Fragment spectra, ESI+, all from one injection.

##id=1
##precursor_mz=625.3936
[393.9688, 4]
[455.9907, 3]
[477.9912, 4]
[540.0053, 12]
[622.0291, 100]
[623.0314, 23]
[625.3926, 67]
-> Ion formula C32H58NaO10+; adduct and structure open. This ion alone may not settle the call. Some main peaks are unassigned, so the spectrum may be mixed. RT 411 s.

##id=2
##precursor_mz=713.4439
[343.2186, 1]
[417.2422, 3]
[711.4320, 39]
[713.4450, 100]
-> Ion formula probably C36H66NaO12+. This ion alone may not settle the call. RT 424 s.

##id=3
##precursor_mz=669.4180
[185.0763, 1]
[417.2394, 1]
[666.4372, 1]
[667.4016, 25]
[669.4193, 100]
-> Ion formula probably C34H62NaO11+. This ion alone may not settle the call. RT 426 s.

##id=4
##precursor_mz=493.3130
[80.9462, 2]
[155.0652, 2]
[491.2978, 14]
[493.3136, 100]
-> Ion formula probably C26H46NaO7+. This scan alone may not settle the call. RT 434 s.

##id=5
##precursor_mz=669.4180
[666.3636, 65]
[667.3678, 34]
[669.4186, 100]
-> Ion formula C34H62NaO11+; adduct and structure open. This ion alone may not settle the call. RT 436 s.

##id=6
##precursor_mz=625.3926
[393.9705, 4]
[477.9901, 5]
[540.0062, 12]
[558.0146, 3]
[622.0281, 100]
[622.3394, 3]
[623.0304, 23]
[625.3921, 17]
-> Ion formula C32H58NaO10+; adduct and structure open. This ion alone may not settle the call. Some main peaks are unassigned, so the spectrum may be mixed. RT 441 s.

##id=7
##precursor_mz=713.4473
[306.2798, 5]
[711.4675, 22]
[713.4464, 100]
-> Ion formula probably C36H66NaO12+. This ion alone may not settle the call. RT 445 s.

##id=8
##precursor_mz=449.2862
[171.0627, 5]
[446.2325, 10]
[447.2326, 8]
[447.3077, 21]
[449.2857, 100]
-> Ion formula C24H42NaO6+; adduct and structure open. This ion alone may not settle the call. RT 447 s.

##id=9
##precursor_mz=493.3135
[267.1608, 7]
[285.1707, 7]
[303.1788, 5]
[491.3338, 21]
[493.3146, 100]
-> Ion formula C26H46NaO7+; adduct and structure open. This ion alone may not settle the call. RT 448 s.

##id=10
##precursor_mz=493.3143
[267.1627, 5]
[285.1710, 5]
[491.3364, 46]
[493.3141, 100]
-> Ion formula C26H46NaO7+; adduct and structure open. This ion alone may not settle the call. RT 450 s.

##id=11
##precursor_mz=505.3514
[111.0426, 4] (C6H7O2+)
[139.0724, 3] (C6H12NaO2+)
[156.0753, 6]
[171.0609, 3] (C6H12NaO4+)
[186.0877, 3]
[199.0933, 3] (C8H16NaO4+)
[215.0870, 4] (C8H16NaO5+)
[419.2407, 2] (C22H36NaO6+)
[449.2890, 3]
[465.3327, 9]
[466.3362, 3]
[503.2982, 3]
[505.3495, 100] (C28H50NaO6+ precursor)
-> Ion formula probably C28H50NaO6+. This scan alone may not settle the call. RT 454 s.

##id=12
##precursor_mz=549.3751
[111.0402, 6] (C4H8NaO2+)
[127.0365, 4] (C4H8NaO3+)
[142.0583, 5]
[155.0670, 7] (C6H12NaO3+)
[171.0603, 11] (C6H12NaO4+)
[243.1198, 5]
[259.1248, 3]
[493.3147, 3] (C26H46NaO7+)
[549.3773, 100] (C30H54NaO7+ precursor)
-> C30H54NaO7+; most likely C30H54O7 as [M+Na]+. No structure assigned. This ion alone may not settle the call. RT 455 s.

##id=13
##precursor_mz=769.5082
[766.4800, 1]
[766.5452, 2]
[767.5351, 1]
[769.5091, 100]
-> Ion formula probably C40H74NaO12+. This ion alone may not settle the call. RT 460 s.

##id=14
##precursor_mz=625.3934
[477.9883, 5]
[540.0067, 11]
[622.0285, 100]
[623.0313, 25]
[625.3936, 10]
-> Ion formula probably C34H57O10+. The call may need more than this one scan. Some main peaks are unassigned, so the spectrum may be mixed. RT 476 s.

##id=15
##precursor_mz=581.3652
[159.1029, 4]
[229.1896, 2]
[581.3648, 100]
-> Ion formula C30H54NaO9+; adduct and structure open. This ion alone may not settle the call. RT 487 s.

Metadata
Sample origin: Homo sapiens
MS platform: maXis
Preparation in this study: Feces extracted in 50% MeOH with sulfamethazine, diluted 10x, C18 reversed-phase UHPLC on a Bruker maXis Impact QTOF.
This injection: material: feces; method: C18 RP-UHPLC, Bruker maXis Impact; extract: 50% methanol; clinical group: HIV infection with opioid and methamphetamine addiction; treatment: with buffer
Data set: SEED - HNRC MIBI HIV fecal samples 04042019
Tags: CMI, SEED, HIV, fecal, Human
